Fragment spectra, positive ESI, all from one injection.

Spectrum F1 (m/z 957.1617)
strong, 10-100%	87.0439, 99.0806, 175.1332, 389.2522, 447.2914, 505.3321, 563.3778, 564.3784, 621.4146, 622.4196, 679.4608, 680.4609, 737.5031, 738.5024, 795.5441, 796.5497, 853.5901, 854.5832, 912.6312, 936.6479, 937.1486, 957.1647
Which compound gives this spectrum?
Low-mass fragments fit 99.0806 C6H11O+, 87.0439 C4H7O2+. No formula scored well. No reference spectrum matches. Retention 589 s.

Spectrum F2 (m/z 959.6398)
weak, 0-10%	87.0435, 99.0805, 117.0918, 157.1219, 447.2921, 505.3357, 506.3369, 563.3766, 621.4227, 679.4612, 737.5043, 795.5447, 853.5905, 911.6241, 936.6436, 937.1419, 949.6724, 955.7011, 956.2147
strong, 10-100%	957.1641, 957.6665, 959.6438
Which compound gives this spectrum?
Low-mass fragments fit 117.0918 C6H13O2+, 99.0805 C6H11O+, 87.0435 C4H7O2+. No formula scored well. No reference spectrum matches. Retention 593 s.

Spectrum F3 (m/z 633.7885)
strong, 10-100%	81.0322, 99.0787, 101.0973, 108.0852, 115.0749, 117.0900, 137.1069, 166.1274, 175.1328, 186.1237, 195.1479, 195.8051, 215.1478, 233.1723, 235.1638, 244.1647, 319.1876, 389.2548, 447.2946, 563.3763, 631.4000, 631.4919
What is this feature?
Low-mass fragments fit 137.1069 C8H13N2+. No formula scored well. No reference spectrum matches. Retention 589 s.

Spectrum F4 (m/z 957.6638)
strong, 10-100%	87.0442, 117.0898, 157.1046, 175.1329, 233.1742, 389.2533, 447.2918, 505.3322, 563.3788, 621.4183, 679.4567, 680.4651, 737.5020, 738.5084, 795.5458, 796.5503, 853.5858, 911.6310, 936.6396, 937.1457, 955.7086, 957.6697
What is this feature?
Low-mass fragments fit 87.0442 C4H7O2+. No formula scored well. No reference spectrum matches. Retention 591 s.

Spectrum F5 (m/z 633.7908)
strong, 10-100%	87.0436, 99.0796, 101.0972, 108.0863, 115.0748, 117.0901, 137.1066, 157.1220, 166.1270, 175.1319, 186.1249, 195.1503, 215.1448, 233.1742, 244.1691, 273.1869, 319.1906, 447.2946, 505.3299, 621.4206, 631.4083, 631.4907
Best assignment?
Low-mass fragments fit 137.1066 C8H13N2+, 87.0436 C4H7O2+. No formula scored well. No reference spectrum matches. Retention 588 s.

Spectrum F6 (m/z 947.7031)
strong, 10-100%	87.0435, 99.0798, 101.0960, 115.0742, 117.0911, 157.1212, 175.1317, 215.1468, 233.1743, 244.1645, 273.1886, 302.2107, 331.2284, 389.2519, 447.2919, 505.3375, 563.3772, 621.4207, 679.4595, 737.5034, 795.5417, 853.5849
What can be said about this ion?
Low-mass fragments fit 117.0911 C6H13O2+, 87.0435 C4H7O2+. No formula scored well. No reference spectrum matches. Retention 591 s.

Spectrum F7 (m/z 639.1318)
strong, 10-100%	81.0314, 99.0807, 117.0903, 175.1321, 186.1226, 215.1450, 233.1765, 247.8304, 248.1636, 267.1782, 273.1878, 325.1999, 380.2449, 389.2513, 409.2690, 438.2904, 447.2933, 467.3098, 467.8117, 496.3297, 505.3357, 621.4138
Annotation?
Low-mass fragments fit 99.0807 C6H11O+. No formula scored well. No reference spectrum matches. Retention 588 s.

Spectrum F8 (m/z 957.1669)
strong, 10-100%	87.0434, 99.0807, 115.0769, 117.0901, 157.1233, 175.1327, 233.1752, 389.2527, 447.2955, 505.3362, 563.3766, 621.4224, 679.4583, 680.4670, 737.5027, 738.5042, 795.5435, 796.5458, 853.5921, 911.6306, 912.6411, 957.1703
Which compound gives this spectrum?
Low-mass fragments fit 99.0807 C6H11O+, 87.0434 C4H7O2+. No formula scored well. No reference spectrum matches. Retention 589 s.

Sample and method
Source: Homo sapiens
Acquired on: maXis
Material: feces
Study: Danone fermentation study
